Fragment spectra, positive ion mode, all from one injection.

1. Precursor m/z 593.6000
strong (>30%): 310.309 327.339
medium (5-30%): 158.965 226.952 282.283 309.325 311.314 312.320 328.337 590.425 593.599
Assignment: Best ion formula, uncertain: C38H77N2O2+. The call may need more than this one scan. RT = 11.9 min

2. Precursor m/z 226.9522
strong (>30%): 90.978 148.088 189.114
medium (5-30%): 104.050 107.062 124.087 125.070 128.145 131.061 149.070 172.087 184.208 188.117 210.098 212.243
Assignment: Reads as inorganic or metal-containing ion. This scan alone may not settle the call. (p = 0.77). RT = 12.2 min

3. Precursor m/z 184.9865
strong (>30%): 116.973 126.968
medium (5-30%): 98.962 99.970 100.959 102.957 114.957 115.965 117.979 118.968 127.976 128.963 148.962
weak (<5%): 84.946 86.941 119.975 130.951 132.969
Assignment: Reads as inorganic or metal-containing ion. (p = 0.80). RT = 12.2 min

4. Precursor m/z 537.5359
strong (>30%): 282.280 [C18H36NO+]
medium (5-30%): 281.296 [C18H37N2+] 283.284 299.307 [C18H39N2O+]
weak (<5%): 284.287 300.309
Assignment: [M+H]+ of C34H68N2O2; a weak lead is N-[2-(hexadecanoylamino)ethyl]hexadecanamide, CCCCCCCCCCCCCCCC(=O)NCCNC(=O)CCCCCCCCCCCCCCC or something close to it. (p = 0.68). RT = 11.6 min.
Structure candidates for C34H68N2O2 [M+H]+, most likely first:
N-[2-(hexadecanoylamino)ethyl]hexadecanamide, CCCCCCCCCCCCCCCC(=O)NCCNC(=O)CCCCCCCCCCCCCCC, p=0.68
not listed, p=0.32

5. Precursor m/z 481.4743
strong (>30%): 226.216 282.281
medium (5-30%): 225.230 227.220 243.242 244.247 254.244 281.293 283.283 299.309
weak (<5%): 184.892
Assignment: Formula candidates: C30H61N2O2+ (score 0.48, explains 44%). RT = 10.0 min

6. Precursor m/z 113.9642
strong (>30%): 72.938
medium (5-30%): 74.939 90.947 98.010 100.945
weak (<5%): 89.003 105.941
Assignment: Reads as inorganic or metal-containing ion. (p = 0.80). RT = 12.3 min

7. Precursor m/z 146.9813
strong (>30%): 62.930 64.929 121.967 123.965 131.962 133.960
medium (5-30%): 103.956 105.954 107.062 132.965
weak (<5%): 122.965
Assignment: Reads as inorganic or metal-containing ion. (p = 0.80). RT = 12.1 min

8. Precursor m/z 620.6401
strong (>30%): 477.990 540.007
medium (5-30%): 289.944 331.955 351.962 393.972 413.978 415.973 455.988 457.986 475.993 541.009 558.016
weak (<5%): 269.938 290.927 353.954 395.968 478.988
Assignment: Reads as inorganic or metal-containing ion. This scan alone may not settle the call. (p = 0.52). RT = 10.1 min

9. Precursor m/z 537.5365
strong (>30%): 282.281 [C18H36NO+]
medium (5-30%): 281.294 283.283 299.306 [C18H39N2O+] 309.103 336.803 363.791 426.803
weak (<5%): 184.891 289.794 408.785 453.782
Assignment: [M+H]+ of C34H68N2O2; a weak lead is N-[2-(hexadecanoylamino)ethyl]hexadecanamide, CCCCCCCCCCCCCCCC(=O)NCCNC(=O)CCCCCCCCCCCCCCC or something close to it. Likely class: Fatty Acyls. This scan alone may not settle the call. (p = 0.68). RT = 10.1 min.
Structure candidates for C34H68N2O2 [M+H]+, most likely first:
N-[2-(hexadecanoylamino)ethyl]hexadecanamide, CCCCCCCCCCCCCCCC(=O)NCCNC(=O)CCCCCCCCCCCCCCC, p=0.68
not listed, p=0.32

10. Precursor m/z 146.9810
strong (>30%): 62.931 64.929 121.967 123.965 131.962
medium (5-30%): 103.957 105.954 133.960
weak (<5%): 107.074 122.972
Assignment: Reads as inorganic or metal-containing ion. (p = 0.80). RT = 12.1 min

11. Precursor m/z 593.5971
strong (>30%): 310.312 [C20H40NO+]
medium (5-30%): 309.327 [C20H41N2+] 311.317 327.336 328.346 593.596 [C38H77N2O2+ (precursor)]
weak (<5%): 80.950 164.929 190.903 312.324 338.348 590.431 591.372
Assignment: Best ion formula, uncertain: C38H77N2O2+. The call may need more than this one scan. (p = 0.65). RT = 12.0 min.
Structure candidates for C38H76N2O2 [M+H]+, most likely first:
CCCCCCCCCCCCCCCCCC(=O)NCCNC(=O)CCCCCCCCCCCCCCCCC, p=0.35
not listed, p=0.65

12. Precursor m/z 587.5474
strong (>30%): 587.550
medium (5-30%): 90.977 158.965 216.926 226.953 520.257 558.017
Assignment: Reads as inorganic or metal-containing ion. (p = 0.80). RT = 11.8 min

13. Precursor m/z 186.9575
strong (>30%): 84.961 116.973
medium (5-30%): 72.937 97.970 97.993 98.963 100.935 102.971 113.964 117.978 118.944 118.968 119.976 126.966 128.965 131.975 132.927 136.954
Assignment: Reads as inorganic or metal-containing ion. (p = 0.80). RT = 12.4 min

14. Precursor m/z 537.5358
strong (>30%): 282.280 [C18H36NO+]
medium (5-30%): 281.296 [C18H37N2+] 283.283 299.306 [C18H39N2O+]
weak (<5%): 284.287 300.309 537.534 [C34H69N2O2+ (precursor)]
Assignment: [M+H]+ of C34H68N2O2; a weak lead is N-[2-(hexadecanoylamino)ethyl]hexadecanamide, CCCCCCCCCCCCCCCC(=O)NCCNC(=O)CCCCCCCCCCCCCCC or something close to it. (p = 0.68). RT = 11.5 min.
Structure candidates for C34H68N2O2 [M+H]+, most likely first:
N-[2-(hexadecanoylamino)ethyl]hexadecanamide, CCCCCCCCCCCCCCCC(=O)NCCNC(=O)CCCCCCCCCCCCCCC, p=0.68
not listed, p=0.32

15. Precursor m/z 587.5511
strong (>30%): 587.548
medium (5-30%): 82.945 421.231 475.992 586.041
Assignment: Reads as inorganic or metal-containing ion. This scan alone may not settle the call. (p = 0.78). RT = 11.3 min

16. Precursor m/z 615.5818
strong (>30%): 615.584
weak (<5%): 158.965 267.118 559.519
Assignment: Reads as inorganic or metal-containing ion. This scan alone may not settle the call. (p = 0.78). RT = 11.9 min

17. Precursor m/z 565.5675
strong (>30%): 282.280 [C18H36NO+] 310.312 [C20H40NO+]
medium (5-30%): 281.297 [C18H37N2+] 283.284 299.306 [C18H39N2O+] 300.310 309.328 [C20H41N2+] 311.316 327.338 [C20H43N2O+] 328.341 565.568 [C36H73N2O2+ (precursor)]
weak (<5%): 312.318
Assignment: [M+H]+ of C36H72N2O2; probably N-[2-(hexadecanoylamino)ethyl]octadecanamide, CCCCCCCCCCCCCCCCCC(=O)NCCNC(=O)CCCCCCCCCCCCCCC or a near isomer. (p = 0.73). RT = 9.9 min.
Structure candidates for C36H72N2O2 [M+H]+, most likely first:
N-[2-(hexadecanoylamino)ethyl]octadecanamide, CCCCCCCCCCCCCCCCCC(=O)NCCNC(=O)CCCCCCCCCCCCCCC, p=0.73
not listed, p=0.27

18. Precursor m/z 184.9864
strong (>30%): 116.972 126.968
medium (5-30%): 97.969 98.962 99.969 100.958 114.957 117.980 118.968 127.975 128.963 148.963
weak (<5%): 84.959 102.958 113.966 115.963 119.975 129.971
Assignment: Reads as inorganic or metal-containing ion. (p = 0.80). RT = 12.2 min

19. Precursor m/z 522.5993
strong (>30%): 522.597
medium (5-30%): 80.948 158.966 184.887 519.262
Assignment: Best ion formula, uncertain: C36H76N+. RT = 11.8 min

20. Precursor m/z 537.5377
strong (>30%): 282.280 [C18H36NO+]
medium (5-30%): 253.051 280.876 281.295 [C18H37N2+] 283.284 299.305 [C18H39N2O+] 300.313 309.109 318.790 336.800 363.787 371.164 408.790 426.797 453.782
weak (<5%): 281.052 299.071 471.791
Assignment: [M+H]+ of C34H68N2O2; a weak lead is N-[2-(hexadecanoylamino)ethyl]hexadecanamide, CCCCCCCCCCCCCCCC(=O)NCCNC(=O)CCCCCCCCCCCCCCC or something close to it. This scan alone may not settle the call. (p = 0.68). RT = 10.6 min.
Structure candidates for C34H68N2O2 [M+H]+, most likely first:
N-[2-(hexadecanoylamino)ethyl]hexadecanamide, CCCCCCCCCCCCCCCC(=O)NCCNC(=O)CCCCCCCCCCCCCCC, p=0.68
not listed, p=0.32

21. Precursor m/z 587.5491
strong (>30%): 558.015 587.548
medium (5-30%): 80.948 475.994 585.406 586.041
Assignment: The ion is C36H72N2NaO2+. Another ion of the same compound would help confirm this. RT = 10.4 min

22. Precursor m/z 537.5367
strong (>30%): 282.281 [C18H36NO+]
medium (5-30%): 281.296 [C18H37N2+] 283.284 299.304 300.308
weak (<5%): 284.288
Assignment: [M+H]+ of C34H68N2O2; a weak lead is N-[2-(hexadecanoylamino)ethyl]hexadecanamide, CCCCCCCCCCCCCCCC(=O)NCCNC(=O)CCCCCCCCCCCCCCC or something close to it. (p = 0.68). RT = 11.5 min.
Structure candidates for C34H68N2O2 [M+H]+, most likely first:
N-[2-(hexadecanoylamino)ethyl]hexadecanamide, CCCCCCCCCCCCCCCC(=O)NCCNC(=O)CCCCCCCCCCCCCCC, p=0.68
not listed, p=0.32

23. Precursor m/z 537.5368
strong (>30%): 282.279 [C18H36NO+]
medium (5-30%): 266.998 281.296 [C18H37N2+] 283.283 299.305 [C18H39N2O+] 300.308 318.798 363.789 371.164 426.801 453.787
weak (<5%): 107.967 256.266 [C16H34NO+] 282.239 408.792
Assignment: C34H69N2O2+; most likely C34H68N2O2 as [M+H]+. No structure assigned. This scan alone may not settle the call. (p = 0.86). RT = 10.0 min.
Structure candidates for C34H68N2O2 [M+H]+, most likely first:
N-[2-(hexadecanoylamino)ethyl]hexadecanamide, CCCCCCCCCCCCCCCC(=O)NCCNC(=O)CCCCCCCCCCCCCCC, p=0.24
2-hexyl-N-[2-(2-hexyldecanoylamino)ethyl]decanamide, CCCCCCCCC(CCCCCC)C(=O)NCCNC(=O)C(CCCCCC)CCCCCCCC, p=0.04
not listed, p=0.72

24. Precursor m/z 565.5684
strong (>30%): 282.281 [C18H36NO+] 310.312 [C20H40NO+]
medium (5-30%): 281.295 [C18H37N2+] 283.283 299.306 [C18H39N2O+] 309.325 311.318 327.336 328.342 563.383 565.573 [C36H73N2O2+ (precursor)]
weak (<5%): 562.393
Assignment: [M+H]+ of C36H72N2O2; probably N-[2-(hexadecanoylamino)ethyl]octadecanamide, CCCCCCCCCCCCCCCCCC(=O)NCCNC(=O)CCCCCCCCCCCCCCC or a near isomer. (p = 0.73). RT = 10.4 min.
Structure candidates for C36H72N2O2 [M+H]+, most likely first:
N-[2-(hexadecanoylamino)ethyl]octadecanamide, CCCCCCCCCCCCCCCCCC(=O)NCCNC(=O)CCCCCCCCCCCCCCC, p=0.73
not listed, p=0.27

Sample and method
Organism: Acinonyx jubatus
Acquired on: maXis
Preparation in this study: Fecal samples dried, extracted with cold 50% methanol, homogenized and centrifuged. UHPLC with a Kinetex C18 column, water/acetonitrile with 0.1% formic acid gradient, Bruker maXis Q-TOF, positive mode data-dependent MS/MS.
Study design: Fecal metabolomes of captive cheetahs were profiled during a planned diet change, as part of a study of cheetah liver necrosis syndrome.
Treatment: diet transition phase 1
Material: feces
Method: C18 UHPLC, maXis Q-TOF, positive mode
Extract: 50% methanol
Data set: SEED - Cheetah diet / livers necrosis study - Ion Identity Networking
